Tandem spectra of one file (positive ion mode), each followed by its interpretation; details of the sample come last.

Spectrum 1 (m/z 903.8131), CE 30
69.070 ... 519 C5H9+
74.960 ... 484
81.069 ... 999 C6H9+
83.085 ... 842 C6H11+
95.085 ... 710 C7H11+
97.102 ... 603 C7H13+
124.094 ... 607
341.297 ... 653
356.294 ... 636 C24H38NO+
602.512 ... 857 C38H68NO4+
603.516 ... 698
604.528 ... 700 C38H70NO4+
708.338 ... 657
Interpretation: Ion formula probably C56H107N2O6+. This ion alone may not settle the call. Elutes at 25.6 min.

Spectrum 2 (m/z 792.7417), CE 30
57.070 ... 456 C4H9+
67.054 ... 444 C5H7+
69.070 ... 546 C5H9+
71.085 ... 495 C5H11+
81.070 ... 659 C6H9+
83.085 ... 541 C6H11+
85.101 ... 314 C6H13+
92.008 ... 235
93.070 ... 189 C7H9+
95.085 ... 847 C7H11+
97.101 ... 419 C7H13+
109.101 ... 535 C8H13+
111.117 ... 182 C8H15+
121.101 ... 269 C9H13+
123.116 ... 283 C9H15+
135.116 ... 370 C10H15+
137.132 ... 196 C10H17+
240.268 ... 164 C16H34N+
521.453 ... 758
535.473 ... 999
547.468 ... 258
549.485 ... 713 C35H65O4+
Interpretation: Composition C50H98NO5+; not identified further. Class: Glycerolipids. Elutes at 26.0 min.

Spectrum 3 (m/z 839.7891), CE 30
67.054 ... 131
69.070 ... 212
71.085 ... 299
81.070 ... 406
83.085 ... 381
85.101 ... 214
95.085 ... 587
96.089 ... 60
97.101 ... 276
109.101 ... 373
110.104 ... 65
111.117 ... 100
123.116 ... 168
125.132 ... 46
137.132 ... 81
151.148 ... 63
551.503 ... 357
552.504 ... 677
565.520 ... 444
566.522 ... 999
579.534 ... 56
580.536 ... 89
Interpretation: Composition C52H104NO6+; not identified further. Class: Glycerolipids. What was isolated is the M+1 isotope of that ion. Elutes at 26.1 min.

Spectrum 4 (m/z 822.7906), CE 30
57.034 ... 68 C3H5O+
57.070 ... 386 C4H9+
67.054 ... 116 C5H7+
69.070 ... 206 C5H9+
71.085 ... 396 C5H11+
81.070 ... 261 C6H9+
83.085 ... 261 C6H11+
85.101 ... 301 C6H13+
95.085 ... 320 C7H11+
97.101 ... 207 C7H13+
109.101 ... 210 C8H13+
111.117 ... 85 C8H15+
121.101 ... 95 C9H13+
123.117 ... 126 C9H15+
135.116 ... 86 C10H15+
137.132 ... 67 C10H17+
237.221 ... 83 C16H29O+
239.237 ... 81 C16H31O+
535.468 ... 63
549.485 ... 999
551.499 ... 545
563.498 ... 108
Interpretation: Ion formula probably C52H104NO5+. Elutes at 26.9 min.

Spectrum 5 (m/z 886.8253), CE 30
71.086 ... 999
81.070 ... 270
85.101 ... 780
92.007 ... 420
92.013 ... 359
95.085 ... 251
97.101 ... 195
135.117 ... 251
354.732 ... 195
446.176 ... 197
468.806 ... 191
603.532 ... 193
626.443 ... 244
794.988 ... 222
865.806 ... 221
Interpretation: Low-mass fragments fit 135.117 C10H15+, 97.101 C7H13+, 95.085 C7H11+, 85.101 C6H13+, 81.070 C6H9+, 71.086 C5H11+. Elutes at 26.9 min.

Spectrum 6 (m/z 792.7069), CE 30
57.070 ... 714 C4H9+
67.054 ... 339 C5H7+
69.070 ... 243 C5H9+
71.086 ... 658 C5H11+
81.070 ... 535 C6H9+
83.085 ... 297 C6H11+
85.101 ... 461 C6H13+
92.008 ... 999
95.086 ... 620 C7H11+
97.101 ... 431 C7H13+
102.992 ... 247
200.883 ... 254
219.865 ... 283
343.097 ... 260
521.453 ... 655
523.469 ... 528 C33H63O4+
549.486 ... 584 C35H65O4+
656.749 ... 283
683.594 ... 287
Interpretation: Ion formula probably C49H94NO6+. Elutes at 27.3 min.

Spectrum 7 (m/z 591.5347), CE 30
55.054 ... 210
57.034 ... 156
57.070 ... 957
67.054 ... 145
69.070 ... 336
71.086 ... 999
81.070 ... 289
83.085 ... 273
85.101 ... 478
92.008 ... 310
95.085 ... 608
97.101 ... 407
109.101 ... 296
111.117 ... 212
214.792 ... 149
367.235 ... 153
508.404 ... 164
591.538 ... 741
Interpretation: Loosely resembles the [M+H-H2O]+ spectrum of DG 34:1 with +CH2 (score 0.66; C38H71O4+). Ranked ion formulas (unconfirmed): C38H71O4+, score 0.93. Under C38H71O4+: assigned ions: 111.117 C8H15+, 109.101 C8H13+, 97.101 C7H13+, 95.085 C7H11+, 85.101 C6H13+, 83.085 C6H11+, 81.070 C6H9+, 71.086 C5H11+, 69.070 C5H9+, 67.054 C5H7+, 57.070 C4H9+, 57.034 C3H5O+, 55.054 C4H7+. The spectrum may be mixed. Elutes at 27.6 min.

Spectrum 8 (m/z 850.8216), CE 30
67.054 ... 223 C5H7+
69.070 ... 555 C5H9+
71.085 ... 999 C5H11+
81.070 ... 449 C6H9+
83.085 ... 851 C6H11+
85.101 ... 668 C6H13+
92.007 ... 95
95.085 ... 756 C7H11+
97.101 ... 696 C7H13+
109.101 ... 374 C8H13+
111.117 ... 245 C8H15+
121.101 ... 142 C9H13+
123.116 ... 182 C9H15+
135.116 ... 106 C10H15+
137.133 ... 108 C10H17+
549.489 ... 105
551.511 ... 289
563.519 ... 281
565.517 ... 126 C36H69O4+
577.515 ... 730
579.529 ... 140
591.534 ... 97
Interpretation: C54H108NO5+; most likely C54H104O5 as [M+NH4]+. No structure assigned. Elutes at 27.7 min.

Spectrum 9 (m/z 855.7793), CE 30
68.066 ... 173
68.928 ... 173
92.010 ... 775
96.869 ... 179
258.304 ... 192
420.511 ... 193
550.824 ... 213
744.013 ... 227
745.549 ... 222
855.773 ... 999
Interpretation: Ion formula probably C54H104NaO5+. This ion alone may not settle the call. Elutes at 27.7 min.

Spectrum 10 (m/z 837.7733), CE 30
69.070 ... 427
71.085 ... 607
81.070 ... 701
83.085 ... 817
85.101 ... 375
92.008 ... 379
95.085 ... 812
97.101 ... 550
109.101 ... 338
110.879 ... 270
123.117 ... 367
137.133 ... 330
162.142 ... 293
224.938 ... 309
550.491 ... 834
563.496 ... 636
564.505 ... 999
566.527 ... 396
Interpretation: Composition C52H102NO6+; not identified further. Class: Glycerolipids. What was isolated is the M+1 isotope of that ion. Elutes at 28.1 min.

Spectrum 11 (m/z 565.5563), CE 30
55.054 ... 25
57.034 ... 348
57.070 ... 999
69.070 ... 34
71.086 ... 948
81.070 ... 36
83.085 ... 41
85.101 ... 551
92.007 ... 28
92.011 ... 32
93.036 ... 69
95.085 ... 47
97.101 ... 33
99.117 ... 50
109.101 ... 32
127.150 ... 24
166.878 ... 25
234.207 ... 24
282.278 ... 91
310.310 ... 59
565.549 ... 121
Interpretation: Ranked ion formulas (unconfirmed): C37H73O3+, score 0.56. Top candidate: [M+H]+ of C37H72O3. Under C37H73O3+: fragment formulas: 99.117 C7H15+, 95.085 C7H11+, 85.101 C6H13+, 83.085 C6H11+, 71.086 C5H11+, 57.070 C4H9+, 57.034 C3H5O+. Elutes at 28.5 min.

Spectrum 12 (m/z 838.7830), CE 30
69.070 ... 84 C5H9+
71.085 ... 999 C5H11+
81.070 ... 109 C6H9+
83.085 ... 79 C6H11+
85.101 ... 785 C6H13+
92.010 ... 59
95.085 ... 244 C7H11+
97.100 ... 73 C7H13+
99.117 ... 113 C7H15+
109.101 ... 140 C8H13+
118.098 ... 50
324.989 ... 54
537.522 ... 189 C35H69O3+
551.497 ... 251
565.534 ... 384
579.529 ... 138
723.795 ... 54
Interpretation: Ion formula probably C52H104NO6+. The spectrum may be mixed. Elutes at 28.5 min.

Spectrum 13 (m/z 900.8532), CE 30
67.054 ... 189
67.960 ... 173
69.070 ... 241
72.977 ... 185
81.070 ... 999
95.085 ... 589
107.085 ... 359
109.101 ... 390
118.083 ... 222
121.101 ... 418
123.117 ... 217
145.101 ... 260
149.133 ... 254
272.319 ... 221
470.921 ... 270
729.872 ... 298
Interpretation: Low-mass fragments fit 149.133 C11H17+, 145.101 C11H13+, 123.117 C9H15+, 121.101 C9H13+, 109.101 C8H13+, 107.085 C8H11+, 95.085 C7H11+, 81.070 C6H9+, 69.070 C5H9+, 67.054 C5H7+. Elutes at 28.7 min.

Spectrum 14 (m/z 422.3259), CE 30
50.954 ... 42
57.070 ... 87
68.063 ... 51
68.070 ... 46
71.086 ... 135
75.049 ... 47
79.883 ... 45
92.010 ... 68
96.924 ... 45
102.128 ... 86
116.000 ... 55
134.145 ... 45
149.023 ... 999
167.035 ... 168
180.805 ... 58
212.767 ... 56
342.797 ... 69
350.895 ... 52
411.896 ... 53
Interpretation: Low-mass fragments fit 102.128 C6H16N+, 71.086 C5H11+, 57.070 C4H9+. Elutes at 28.8 min.

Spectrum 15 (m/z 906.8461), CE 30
85.101 ... 300 C6H13+
88.112 ... 590
92.011 ... 999
102.127 ... 723
160.813 ... 242
468.431 ... 261 C33H56O+•
714.386 ... 333
Interpretation: Ion formula probably C57H112NO6+. Elutes at 29.5 min.

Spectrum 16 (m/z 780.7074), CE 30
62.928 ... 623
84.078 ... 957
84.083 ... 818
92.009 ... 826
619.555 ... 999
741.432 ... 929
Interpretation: Ion formula probably C48H94NO6+. Elutes at 29.5 min.

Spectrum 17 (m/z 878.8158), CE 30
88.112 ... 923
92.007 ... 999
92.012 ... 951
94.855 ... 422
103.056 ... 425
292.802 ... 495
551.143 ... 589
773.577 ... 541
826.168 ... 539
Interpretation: Ion formula probably C55H108NO6+. Much of the strong signal is not assigned to this ion. Elutes at 29.8 min.

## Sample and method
Organism or sample type: Mus musculus
Acquired on: Thermo Q Exactive Orbitrap
Preparation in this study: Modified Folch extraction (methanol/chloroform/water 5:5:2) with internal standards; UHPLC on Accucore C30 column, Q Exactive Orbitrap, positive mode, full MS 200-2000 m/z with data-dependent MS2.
Dose: 100 uM
Time: 96 h
Material: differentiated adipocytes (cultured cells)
Strain: 3T3-L1
Treatment: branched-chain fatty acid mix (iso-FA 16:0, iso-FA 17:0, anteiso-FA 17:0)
Genotype: wild type
Study: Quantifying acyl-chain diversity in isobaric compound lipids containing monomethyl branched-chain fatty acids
